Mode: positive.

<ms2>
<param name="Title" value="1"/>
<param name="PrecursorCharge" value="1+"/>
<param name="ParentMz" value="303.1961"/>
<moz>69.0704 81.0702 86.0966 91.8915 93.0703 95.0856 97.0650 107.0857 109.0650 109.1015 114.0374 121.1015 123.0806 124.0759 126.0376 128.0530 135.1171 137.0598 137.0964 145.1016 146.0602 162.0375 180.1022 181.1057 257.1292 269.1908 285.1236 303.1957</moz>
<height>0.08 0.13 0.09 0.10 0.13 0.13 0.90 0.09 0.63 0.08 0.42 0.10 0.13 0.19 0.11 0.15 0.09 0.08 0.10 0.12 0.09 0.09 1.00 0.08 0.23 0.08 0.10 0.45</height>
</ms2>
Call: Small ions: 145.1016 C11H13+, 137.0964 C9H13O+, 135.1171 C10H15+, 124.0759 C7H10NO+, 123.0806 C8H11O+, 121.1015 C9H13+, 109.1015 C8H13+, 109.0650 C7H9O+, 107.0857 C8H11+, 97.0650 C6H9O+, 95.0856 C7H11+, 93.0703 C7H9+, 86.0966 C5H12N+, 81.0702 C6H9+, 69.0704 C5H9+. RT = 3.1 min

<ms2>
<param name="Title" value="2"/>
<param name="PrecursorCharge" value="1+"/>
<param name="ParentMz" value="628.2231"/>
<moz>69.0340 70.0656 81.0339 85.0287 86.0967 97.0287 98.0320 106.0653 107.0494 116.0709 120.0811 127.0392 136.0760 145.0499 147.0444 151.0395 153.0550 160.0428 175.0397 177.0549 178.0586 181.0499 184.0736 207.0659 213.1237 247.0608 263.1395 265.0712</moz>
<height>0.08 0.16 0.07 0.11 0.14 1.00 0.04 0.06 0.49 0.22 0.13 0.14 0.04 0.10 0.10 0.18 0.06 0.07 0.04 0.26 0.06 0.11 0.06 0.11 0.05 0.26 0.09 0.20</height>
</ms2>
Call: Best ion formula, uncertain: C28H38NO15+. RT = 2.7 min.
Assigned peaks: m/z 265.0712 C13H13O6+ | m/z 247.0608 C13H11O5+ | m/z 207.0659 C11H11O4+ | m/z 181.0499 C9H9O4+ | m/z 177.0549 C10H9O3+ | m/z 175.0397 C10H7O3+ | m/z 153.0550 C8H9O3+ | m/z 151.0395 C8H7O3+ | m/z 147.0444 C9H7O2+ | m/z 145.0499 C6H9O4+ | m/z 136.0760 C8H10NO+ | m/z 127.0392 C6H7O3+ | m/z 120.0811 C8H10N+ | m/z 116.0709 C5H10NO2+ | m/z 107.0494 C7H7O+ | m/z 106.0653 C7H8N+ | m/z 97.0287 C5H5O2+ | m/z 86.0967 C5H12N+ | m/z 85.0287 C4H5O2+ | m/z 81.0339 C5H5O+ | m/z 70.0656 C4H8N+ | m/z 69.0340 C4H5O+

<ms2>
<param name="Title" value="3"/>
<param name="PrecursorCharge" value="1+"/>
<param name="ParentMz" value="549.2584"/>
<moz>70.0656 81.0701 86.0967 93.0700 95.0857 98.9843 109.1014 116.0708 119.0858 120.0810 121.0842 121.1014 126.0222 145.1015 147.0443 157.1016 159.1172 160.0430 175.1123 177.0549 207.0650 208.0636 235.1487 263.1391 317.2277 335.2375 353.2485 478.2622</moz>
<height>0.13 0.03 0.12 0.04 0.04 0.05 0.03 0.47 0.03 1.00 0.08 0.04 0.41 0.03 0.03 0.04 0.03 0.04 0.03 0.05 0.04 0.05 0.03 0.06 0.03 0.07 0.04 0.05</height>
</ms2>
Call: Likely formula C26H36N4O9 ([M+H]+, ion C26H37N4O9+). RT = 3.0 min.
Assigned peaks: m/z 353.2485 C24H33O2+ | m/z 335.2375 C24H31O+ | m/z 263.1391 C14H19N2O3+ | m/z 177.0549 C10H9O3+ | m/z 120.0810 C8H10N+ | m/z 116.0708 C5H10NO2+ | m/z 95.0857 C7H11+ | m/z 86.0967 C5H12N+ | m/z 70.0656 C4H8N+

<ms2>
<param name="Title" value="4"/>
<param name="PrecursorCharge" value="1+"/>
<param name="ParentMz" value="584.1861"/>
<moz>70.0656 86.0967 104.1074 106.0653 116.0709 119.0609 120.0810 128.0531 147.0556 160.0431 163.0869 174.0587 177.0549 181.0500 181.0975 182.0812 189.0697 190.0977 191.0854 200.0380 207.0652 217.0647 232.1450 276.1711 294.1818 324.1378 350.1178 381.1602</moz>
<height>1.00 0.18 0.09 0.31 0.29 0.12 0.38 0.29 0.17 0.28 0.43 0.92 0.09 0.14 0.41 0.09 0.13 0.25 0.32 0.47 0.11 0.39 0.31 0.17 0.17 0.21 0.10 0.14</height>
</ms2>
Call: Small ions: 120.0810 C8H10N+, 119.0609 C7H7N2+, 116.0709 C5H10NO2+, 106.0653 C7H8N+, 104.1074 C5H14NO+, 86.0967 C5H12N+, 70.0656 C4H8N+. Formula candidates: C32H30N3O6S+ (100% of fragment height). RT = 2.8 min

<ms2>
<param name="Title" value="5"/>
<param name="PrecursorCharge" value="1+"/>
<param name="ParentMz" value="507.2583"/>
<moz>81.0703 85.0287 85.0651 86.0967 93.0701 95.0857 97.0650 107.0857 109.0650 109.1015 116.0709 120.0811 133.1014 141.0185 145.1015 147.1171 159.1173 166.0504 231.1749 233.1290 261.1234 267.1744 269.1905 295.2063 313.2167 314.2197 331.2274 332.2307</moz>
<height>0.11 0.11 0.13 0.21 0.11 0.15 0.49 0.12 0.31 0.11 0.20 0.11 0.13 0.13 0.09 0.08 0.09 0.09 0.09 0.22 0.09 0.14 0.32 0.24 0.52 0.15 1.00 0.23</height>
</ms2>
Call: Small ions: 159.1173 C12H15+, 147.1171 C11H15+, 145.1015 C11H13+, 141.0185 C6H5O4+, 133.1014 C10H13+, 120.0811 C8H10N+, 116.0709 C5H10NO2+, 109.1015 C8H13+, 109.0650 C7H9O+, 107.0857 C8H11+, 97.0650 C6H9O+, 95.0857 C7H11+, 93.0701 C7H9+, 86.0967 C5H12N+, 85.0651 C5H9O+, 85.0287 C4H5O2+, 81.0703 C6H9+. RT = 3.3 min

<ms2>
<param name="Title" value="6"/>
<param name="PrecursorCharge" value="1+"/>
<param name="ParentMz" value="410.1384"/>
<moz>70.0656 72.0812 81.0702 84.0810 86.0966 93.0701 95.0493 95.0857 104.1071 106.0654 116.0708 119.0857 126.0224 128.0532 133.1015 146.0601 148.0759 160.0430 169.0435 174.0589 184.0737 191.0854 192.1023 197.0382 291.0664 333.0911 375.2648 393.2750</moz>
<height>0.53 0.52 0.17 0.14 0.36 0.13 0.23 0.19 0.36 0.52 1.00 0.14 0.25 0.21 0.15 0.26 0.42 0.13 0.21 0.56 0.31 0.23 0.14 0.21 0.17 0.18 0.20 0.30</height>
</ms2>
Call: Formula candidates: C18H24N3O6S+ (91% of fragment height). Top candidate: [M+H]+ of C18H23N3O6S. If C18H24N3O6S+: main product ions: 333.0911 C16H17N2O4S+, 192.1023 C11H14NO2+, 174.0589 C7H12NO2S+, 169.0435 C7H9N2OS+, 160.0430 C6H10NO2S+, 148.0759 C9H10NO+, 146.0601 C9H8NO+, 133.1015 C10H13+, 128.0532 C6H10NS+, 126.0224 C2H8NO3S+, 119.0857 C9H11+, 116.0708 C5H10NO2+, 106.0654 C7H8N+, 104.1071 C5H14NO+, 95.0857 C7H11+, 95.0493 C6H7O+, 93.0701 C7H9+, 86.0966 C5H12N+, 84.0810 C5H10N+, 81.0702 C6H9+, 72.0812 C4H10N+, 70.0656 C4H8N+. RT = 2.5 min

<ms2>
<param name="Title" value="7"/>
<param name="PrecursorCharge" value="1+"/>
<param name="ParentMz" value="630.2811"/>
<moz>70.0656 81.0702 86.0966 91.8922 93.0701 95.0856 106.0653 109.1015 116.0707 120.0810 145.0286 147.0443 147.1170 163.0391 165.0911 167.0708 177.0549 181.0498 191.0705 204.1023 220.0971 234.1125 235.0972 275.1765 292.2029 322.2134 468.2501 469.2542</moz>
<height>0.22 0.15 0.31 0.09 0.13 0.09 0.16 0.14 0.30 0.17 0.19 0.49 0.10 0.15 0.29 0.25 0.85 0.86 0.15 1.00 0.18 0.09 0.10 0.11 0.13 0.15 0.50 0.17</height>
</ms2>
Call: Likely formula C35H39N3O8 ([M+H]+, ion C35H40N3O8+). RT = 3.4 min.
Assigned peaks: m/z 468.2501 C26H34N3O5+ | m/z 322.2134 C17H28N3O3+ | m/z 292.2029 C16H26N3O2+ | m/z 275.1765 C16H23N2O2+ | m/z 235.0972 C13H15O4+ | m/z 234.1125 C13H16NO3+ | m/z 220.0971 C12H14NO3+ | m/z 204.1023 C12H14NO2+ | m/z 191.0705 C11H11O3+ | m/z 181.0498 C9H9O4+ | m/z 177.0549 C10H9O3+ | m/z 167.0708 C9H11O3+ | m/z 165.0911 C10H13O2+ | m/z 163.0391 C9H7O3+ | m/z 147.1170 C11H15+ | m/z 147.0443 C9H7O2+ | m/z 145.0286 C9H5O2+ | m/z 120.0810 C8H10N+ | m/z 116.0707 C5H10NO2+ | m/z 109.1015 C8H13+ | m/z 106.0653 C7H8N+ | m/z 95.0856 C7H11+ | m/z 93.0701 C7H9+ | m/z 86.0966 C5H12N+ | m/z 81.0702 C6H9+ | m/z 70.0656 C4H8N+
Candidates for C35H39N3O8 [M+H]+, with the chance of each: COc1cc(C=CC(=O)NCCCCN(CCCNC(=O)C=Cc2ccc(O)cc2)C(=O)C=Cc2ccc(O)c(O)c2)ccc1O (0.14) | COc1cc(C=CC(=O)N(CCCCN(CCCN)C(=O)C=Cc2ccc(O)cc2)C(=O)C=Cc2ccc(O)c(O)c2)ccc1O (0.07) | none of these (0.79)

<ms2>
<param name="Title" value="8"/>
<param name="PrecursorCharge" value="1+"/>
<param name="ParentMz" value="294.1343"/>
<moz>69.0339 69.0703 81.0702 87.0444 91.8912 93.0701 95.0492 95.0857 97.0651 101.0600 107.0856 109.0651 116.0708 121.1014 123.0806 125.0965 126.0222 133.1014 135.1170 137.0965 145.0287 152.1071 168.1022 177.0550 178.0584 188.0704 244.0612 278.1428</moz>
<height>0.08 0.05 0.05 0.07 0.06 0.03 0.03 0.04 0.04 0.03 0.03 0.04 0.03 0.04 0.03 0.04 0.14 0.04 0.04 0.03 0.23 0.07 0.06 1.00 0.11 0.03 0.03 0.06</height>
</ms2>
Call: Formula candidates: C15H20NO5+ (79% of fragment height). If C15H20NO5+: fragment formulas: 177.0550 C10H9O3+, 168.1022 C9H14NO2+, 152.1071 C9H14NO+, 145.0287 C9H5O2+, 125.0965 C8H13O+, 121.1014 C9H13+, 95.0857 C7H11+, 87.0444 C4H7O2+, 81.0702 C6H9+, 69.0703 C5H9+, 69.0339 C4H5O+. RT = 2.8 min

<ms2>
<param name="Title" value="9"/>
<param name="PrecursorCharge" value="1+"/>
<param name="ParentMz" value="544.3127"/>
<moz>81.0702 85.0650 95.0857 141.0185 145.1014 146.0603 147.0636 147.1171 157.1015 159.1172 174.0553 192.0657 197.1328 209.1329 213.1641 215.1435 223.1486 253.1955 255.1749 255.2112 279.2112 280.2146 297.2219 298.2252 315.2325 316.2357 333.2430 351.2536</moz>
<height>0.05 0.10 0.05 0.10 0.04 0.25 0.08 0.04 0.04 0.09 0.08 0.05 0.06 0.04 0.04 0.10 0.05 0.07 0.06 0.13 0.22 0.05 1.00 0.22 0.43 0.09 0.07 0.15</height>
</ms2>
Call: Small ions: 159.1172 C12H15+, 141.0185 C6H5O4+, 85.0650 C5H9O+, 81.0702 C6H9+. RT = 2.8 min

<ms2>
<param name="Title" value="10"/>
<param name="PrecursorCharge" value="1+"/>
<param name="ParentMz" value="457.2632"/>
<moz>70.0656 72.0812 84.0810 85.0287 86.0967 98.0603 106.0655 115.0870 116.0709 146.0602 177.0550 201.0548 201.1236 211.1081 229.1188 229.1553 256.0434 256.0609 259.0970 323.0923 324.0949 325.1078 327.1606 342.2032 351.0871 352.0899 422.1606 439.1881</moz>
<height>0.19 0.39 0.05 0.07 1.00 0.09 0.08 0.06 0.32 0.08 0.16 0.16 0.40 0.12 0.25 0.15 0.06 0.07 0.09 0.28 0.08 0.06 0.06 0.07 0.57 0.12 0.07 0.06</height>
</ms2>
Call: The ion is C23H38NO8+. Class: Carboxylic acids and derivatives. What was isolated is the M+1 isotope of that ion. RT = 2.7 min

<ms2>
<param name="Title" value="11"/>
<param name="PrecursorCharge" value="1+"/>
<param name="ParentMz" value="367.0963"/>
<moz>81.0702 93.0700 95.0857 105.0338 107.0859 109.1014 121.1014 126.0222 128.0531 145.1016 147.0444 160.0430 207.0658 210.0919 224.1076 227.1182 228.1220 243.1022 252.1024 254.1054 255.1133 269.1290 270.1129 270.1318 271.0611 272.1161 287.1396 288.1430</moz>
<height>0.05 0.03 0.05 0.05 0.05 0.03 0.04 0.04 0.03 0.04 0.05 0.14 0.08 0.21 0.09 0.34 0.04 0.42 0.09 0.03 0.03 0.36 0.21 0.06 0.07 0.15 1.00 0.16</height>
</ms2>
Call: Likely formula C16H18N2O6S ([M+H]+, ion C16H19N2O6S+). This scan alone may not settle the call. RT = 3.1 min.
Assigned peaks: m/z 287.1396 C16H19N2O3+ (loss of SO3) | m/z 272.1161 C15H16N2O3+• | m/z 271.0611 C15H11O5+ (loss of CH8N2OS) | m/z 270.1129 C16H16NO3+ (loss of H3NO3S) | m/z 269.1290 C16H17N2O2+ (loss of H2O4S) | m/z 243.1022 C15H15O3+ | m/z 227.1182 C14H15N2O+ | m/z 224.1076 C15H14NO+ | m/z 210.0919 C14H12NO+ | m/z 207.0658 C11H11O4+ | m/z 160.0430 C6H10NO2S+ | m/z 147.0444 C9H7O2+ | m/z 121.1014 C9H13+ | m/z 107.0859 C8H11+ | m/z 105.0338 C7H5O+ | m/z 95.0857 C7H11+ | m/z 81.0702 C6H9+
Candidates for C16H18N2O6S [M+H]+, with the chance of each: CC1(C)SC(C(NC(=O)C(=O)c2ccccc2)C(=O)O)NC1C(=O)O (in silico) (0.12) | CC1(C)SC(C(=O)C(NC(=O)c2ccccc2)C(=O)O)NC1C(=O)O (in silico) (0.04) | none of these (0.84)

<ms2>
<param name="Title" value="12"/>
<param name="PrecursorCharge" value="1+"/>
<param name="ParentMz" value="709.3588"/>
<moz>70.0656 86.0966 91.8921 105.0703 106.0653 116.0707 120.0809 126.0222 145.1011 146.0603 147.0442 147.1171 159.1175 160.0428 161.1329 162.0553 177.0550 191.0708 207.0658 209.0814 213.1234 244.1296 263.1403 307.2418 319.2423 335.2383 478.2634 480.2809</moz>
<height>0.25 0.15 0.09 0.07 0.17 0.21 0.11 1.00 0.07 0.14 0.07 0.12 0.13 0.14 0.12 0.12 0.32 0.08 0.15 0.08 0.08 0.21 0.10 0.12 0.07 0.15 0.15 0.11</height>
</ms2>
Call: Best ion formula, uncertain: C32H57N2O13S+. RT = 3.0 min.
Assigned peaks: m/z 480.2809 C22H42NO10+ | m/z 335.2383 C24H31O+ | m/z 263.1403 C14H19N2O3+ | m/z 213.1234 C10H17N2O3+ | m/z 209.0814 C11H13O4+ | m/z 207.0658 C11H11O4+ | m/z 191.0708 C11H11O3+ | m/z 177.0550 C10H9O3+ | m/z 162.0553 C9H8NO2+ | m/z 161.1329 C12H17+ | m/z 160.0428 C6H10NO2S+ | m/z 159.1175 C12H15+ | m/z 147.1171 C11H15+ | m/z 147.0442 C9H7O2+ | m/z 146.0603 C9H8NO+ | m/z 145.1011 C11H13+ | m/z 126.0222 C2H8NO3S+ | m/z 120.0809 C8H10N+ | m/z 116.0707 C5H10NO2+ | m/z 106.0653 C7H8N+ | m/z 105.0703 C8H9+ | m/z 86.0966 C5H12N+ | m/z 70.0656 C4H8N+

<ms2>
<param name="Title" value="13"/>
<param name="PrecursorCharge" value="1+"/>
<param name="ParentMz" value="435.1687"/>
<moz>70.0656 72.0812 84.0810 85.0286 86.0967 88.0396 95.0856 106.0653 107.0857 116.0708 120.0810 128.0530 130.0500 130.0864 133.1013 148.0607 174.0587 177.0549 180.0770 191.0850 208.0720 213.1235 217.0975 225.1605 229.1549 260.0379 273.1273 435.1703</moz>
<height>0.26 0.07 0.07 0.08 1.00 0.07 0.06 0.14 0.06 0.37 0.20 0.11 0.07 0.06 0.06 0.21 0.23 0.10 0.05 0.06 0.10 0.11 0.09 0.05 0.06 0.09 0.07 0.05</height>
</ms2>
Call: Small ions: 148.0607 C5H10NO4+, 133.1013 C10H13+, 130.0864 C6H12NO2+, 130.0500 C5H8NO3+, 120.0810 C8H10N+, 116.0708 C5H10NO2+, 107.0857 C8H11+, 106.0653 C7H8N+, 95.0856 C7H11+, 88.0396 C3H6NO2+, 86.0967 C5H12N+, 85.0286 C4H5O2+, 84.0810 C5H10N+, 72.0812 C4H10N+, 70.0656 C4H8N+. RT = 2.6 min

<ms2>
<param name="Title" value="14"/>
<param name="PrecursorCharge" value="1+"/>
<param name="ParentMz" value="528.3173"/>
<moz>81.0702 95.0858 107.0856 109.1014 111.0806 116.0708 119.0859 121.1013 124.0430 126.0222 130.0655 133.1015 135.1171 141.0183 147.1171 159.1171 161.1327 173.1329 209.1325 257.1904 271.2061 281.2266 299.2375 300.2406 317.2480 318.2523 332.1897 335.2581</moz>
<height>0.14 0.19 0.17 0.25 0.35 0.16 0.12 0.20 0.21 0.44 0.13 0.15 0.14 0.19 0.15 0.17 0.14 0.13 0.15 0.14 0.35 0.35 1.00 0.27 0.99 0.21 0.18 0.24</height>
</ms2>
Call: Best ion formula, uncertain: C27H46NO9+. This spectrum alone may not be enough to confirm it. RT = 3.3 min.
Assigned peaks: m/z 335.2581 C21H35O3+ | m/z 317.2480 C21H33O2+ | m/z 299.2375 C21H31O+ | m/z 281.2266 C21H29+ | m/z 271.2061 C19H27O+ | m/z 257.1904 C18H25O+ | m/z 209.1325 C16H17+ | m/z 173.1329 C13H17+ | m/z 161.1327 C12H17+ | m/z 159.1171 C12H15+ | m/z 147.1171 C11H15+ | m/z 141.0183 C6H5O4+ | m/z 135.1171 C10H15+ | m/z 133.1015 C10H13+ | m/z 121.1013 C9H13+ | m/z 119.0859 C9H11+ | m/z 111.0806 C7H11O+ | m/z 109.1014 C8H13+ | m/z 107.0856 C8H11+ | m/z 95.0858 C7H11+ | m/z 81.0702 C6H9+
Candidates for C27H42O9 [M+NH4]+, with the chance of each: 17alpha-hydroxypregnanolone glucuronide, CC(=O)C1(O)CCC2C3CCC4CC(OC5OC(C(=O)O)C(O)C(O)C5O)CCC4(C)C3CCC21C (0.10) | none of these (0.90)

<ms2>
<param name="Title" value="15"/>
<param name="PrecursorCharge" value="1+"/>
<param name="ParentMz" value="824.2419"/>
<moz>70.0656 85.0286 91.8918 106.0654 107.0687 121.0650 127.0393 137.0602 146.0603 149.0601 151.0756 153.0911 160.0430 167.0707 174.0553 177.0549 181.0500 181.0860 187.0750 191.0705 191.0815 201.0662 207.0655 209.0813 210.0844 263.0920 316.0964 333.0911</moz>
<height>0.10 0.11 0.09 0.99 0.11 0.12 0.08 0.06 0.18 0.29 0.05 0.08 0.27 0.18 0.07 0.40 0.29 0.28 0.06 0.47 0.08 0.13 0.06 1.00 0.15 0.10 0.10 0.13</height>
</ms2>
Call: Small ions: 167.0707 C9H11O3+, 137.0602 C8H9O2+, 127.0393 C6H7O3+, 121.0650 C8H9O+, 106.0654 C7H8N+, 85.0286 C4H5O2+, 70.0656 C4H8N+. RT = 3.1 min

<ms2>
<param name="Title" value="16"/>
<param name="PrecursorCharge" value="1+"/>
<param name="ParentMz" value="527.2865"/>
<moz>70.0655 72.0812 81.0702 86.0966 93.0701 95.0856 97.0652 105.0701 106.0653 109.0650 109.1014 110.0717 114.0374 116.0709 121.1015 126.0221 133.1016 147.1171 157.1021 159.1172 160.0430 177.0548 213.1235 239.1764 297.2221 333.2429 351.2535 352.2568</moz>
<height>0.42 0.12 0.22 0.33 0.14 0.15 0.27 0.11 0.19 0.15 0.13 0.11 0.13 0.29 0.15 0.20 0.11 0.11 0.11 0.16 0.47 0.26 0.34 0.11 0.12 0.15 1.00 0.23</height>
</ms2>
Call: Mass differences fit C6H8O6 to 351.2535. Small ions: 159.1172 C12H15+, 147.1171 C11H15+, 133.1016 C10H13+, 121.1015 C9H13+, 116.0709 C5H10NO2+, 110.0717 C5H8N3+, 109.1014 C8H13+, 109.0650 C7H9O+, 106.0653 C7H8N+, 105.0701 C8H9+, 97.0652 C6H9O+, 95.0856 C7H11+, 93.0701 C7H9+, 86.0966 C5H12N+, 81.0702 C6H9+, 72.0812 C4H10N+, 70.0655 C4H8N+. RT = 2.8 min

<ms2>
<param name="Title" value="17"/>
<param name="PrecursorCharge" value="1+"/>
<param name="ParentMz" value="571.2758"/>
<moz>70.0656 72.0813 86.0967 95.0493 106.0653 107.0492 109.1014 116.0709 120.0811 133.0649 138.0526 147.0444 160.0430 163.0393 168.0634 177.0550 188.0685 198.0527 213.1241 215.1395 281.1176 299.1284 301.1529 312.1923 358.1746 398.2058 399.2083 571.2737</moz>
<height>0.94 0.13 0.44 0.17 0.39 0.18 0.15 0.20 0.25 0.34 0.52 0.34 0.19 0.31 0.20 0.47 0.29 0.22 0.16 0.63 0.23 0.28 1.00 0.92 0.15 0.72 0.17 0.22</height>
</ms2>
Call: Small ions: 120.0811 C8H10N+, 116.0709 C5H10NO2+, 109.1014 C8H13+, 107.0492 C7H7O+, 106.0653 C7H8N+, 95.0493 C6H7O+, 86.0967 C5H12N+, 72.0813 C4H10N+, 70.0656 C4H8N+. RT = 2.8 min

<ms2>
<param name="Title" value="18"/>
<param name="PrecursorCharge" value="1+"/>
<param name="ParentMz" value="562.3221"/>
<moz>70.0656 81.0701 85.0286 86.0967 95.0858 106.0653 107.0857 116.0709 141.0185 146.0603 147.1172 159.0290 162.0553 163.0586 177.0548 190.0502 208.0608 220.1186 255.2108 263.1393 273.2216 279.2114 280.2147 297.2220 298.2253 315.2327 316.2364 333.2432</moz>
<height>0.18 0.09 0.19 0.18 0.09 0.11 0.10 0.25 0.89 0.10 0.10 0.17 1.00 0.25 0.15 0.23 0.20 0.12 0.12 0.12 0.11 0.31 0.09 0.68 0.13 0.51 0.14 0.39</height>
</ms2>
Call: Small ions: 159.0290 C6H7O5+, 147.1172 C11H15+, 141.0185 C6H5O4+, 116.0709 C5H10NO2+, 107.0857 C8H11+, 106.0653 C7H8N+, 95.0858 C7H11+, 86.0967 C5H12N+, 85.0286 C4H5O2+, 81.0701 C6H9+, 70.0656 C4H8N+. RT = 2.7 min

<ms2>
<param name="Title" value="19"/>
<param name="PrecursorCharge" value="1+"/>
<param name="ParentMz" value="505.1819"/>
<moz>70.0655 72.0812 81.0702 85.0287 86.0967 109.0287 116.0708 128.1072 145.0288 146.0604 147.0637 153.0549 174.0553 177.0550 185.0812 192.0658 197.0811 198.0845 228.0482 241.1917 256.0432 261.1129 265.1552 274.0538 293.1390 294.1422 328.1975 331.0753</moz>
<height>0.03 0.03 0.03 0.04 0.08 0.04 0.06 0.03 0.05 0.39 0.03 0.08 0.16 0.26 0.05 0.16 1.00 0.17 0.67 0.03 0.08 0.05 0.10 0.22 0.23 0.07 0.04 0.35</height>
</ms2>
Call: Best ion formula, uncertain: C24H29N2O10+. Another ion of the same compound would help confirm this. RT = 2.9 min.
Assigned peaks: m/z 293.1390 C16H21O5+ | m/z 265.1552 C14H21N2O3+ | m/z 261.1129 C15H17O4+ | m/z 197.0811 C10H13O4+ | m/z 192.0658 C10H10NO3+ | m/z 185.0812 C9H13O4+ | m/z 177.0550 C10H9O3+ | m/z 174.0553 C10H8NO2+ | m/z 153.0549 C8H9O3+ | m/z 146.0604 C9H8NO+ | m/z 145.0288 C9H5O2+ | m/z 116.0708 C5H10NO2+ | m/z 109.0287 C6H5O2+ | m/z 86.0967 C5H12N+

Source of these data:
Organism or sample type: Mus musculus
Instrument: Q Exactive
Study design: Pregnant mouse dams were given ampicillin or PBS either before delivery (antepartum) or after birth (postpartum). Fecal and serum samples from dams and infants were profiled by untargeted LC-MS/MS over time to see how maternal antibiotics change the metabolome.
Method: C18 positive mode DDA Q Exactive
Material: feces
Study: Maternal Infant Mouse Antibiotics
